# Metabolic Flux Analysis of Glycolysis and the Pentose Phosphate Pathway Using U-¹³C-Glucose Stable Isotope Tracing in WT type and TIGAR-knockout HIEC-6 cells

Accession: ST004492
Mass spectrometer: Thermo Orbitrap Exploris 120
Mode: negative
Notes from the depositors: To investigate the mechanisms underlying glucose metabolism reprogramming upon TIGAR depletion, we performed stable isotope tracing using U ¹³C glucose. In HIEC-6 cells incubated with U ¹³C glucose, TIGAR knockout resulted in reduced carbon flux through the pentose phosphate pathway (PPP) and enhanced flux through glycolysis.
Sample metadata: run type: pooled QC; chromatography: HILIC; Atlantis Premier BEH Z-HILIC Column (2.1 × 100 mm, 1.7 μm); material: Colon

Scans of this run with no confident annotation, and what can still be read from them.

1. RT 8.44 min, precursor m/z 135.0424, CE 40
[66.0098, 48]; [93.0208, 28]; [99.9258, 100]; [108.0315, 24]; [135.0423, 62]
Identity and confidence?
Likely formula C4H4N6 ([M-H]-, ion C4H3N6-). The spectrum may be mixed.

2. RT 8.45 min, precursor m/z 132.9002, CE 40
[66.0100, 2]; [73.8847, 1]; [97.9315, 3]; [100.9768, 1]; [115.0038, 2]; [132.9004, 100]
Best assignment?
Likely inorganic or metal-containing ion.

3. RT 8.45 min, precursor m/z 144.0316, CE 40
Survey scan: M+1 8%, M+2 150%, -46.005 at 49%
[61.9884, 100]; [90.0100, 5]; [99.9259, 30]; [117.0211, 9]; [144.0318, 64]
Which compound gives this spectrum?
Tentative composition C6H2N5-. Much of the strong signal is not assigned to this ion.

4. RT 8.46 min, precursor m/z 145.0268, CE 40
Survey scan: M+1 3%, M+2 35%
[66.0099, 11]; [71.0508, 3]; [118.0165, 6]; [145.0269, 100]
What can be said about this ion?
Likely formula C5H2N6 ([M-H]-, ion C5HN6-).

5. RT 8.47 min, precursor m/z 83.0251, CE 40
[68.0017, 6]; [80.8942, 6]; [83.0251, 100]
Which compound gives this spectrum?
Likely formula C3H4N2O ([M-H]-, ion C3H3N2O-). This scan alone may not settle the call. The spectrum may be mixed.
Annotated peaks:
- 68.0017 C2N2O-•
- 83.0251 C3H3N2O- precursor
Chance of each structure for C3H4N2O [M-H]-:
- 23% Cyanoacetamide, N#CCC(N)=O
- 77% something else

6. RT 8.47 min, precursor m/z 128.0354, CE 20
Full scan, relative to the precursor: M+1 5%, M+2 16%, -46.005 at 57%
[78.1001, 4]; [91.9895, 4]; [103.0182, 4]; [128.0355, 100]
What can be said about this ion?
Tentative composition C5H6NO3-.

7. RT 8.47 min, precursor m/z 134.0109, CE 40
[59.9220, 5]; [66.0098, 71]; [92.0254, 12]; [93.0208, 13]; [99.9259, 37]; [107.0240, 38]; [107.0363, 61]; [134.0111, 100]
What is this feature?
Unknown. The spectrum may be mixed.

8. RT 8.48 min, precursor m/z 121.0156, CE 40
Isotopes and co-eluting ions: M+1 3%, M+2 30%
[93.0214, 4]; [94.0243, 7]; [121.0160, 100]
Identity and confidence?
Tentative composition C4HN4O-. This scan alone may not settle the call.
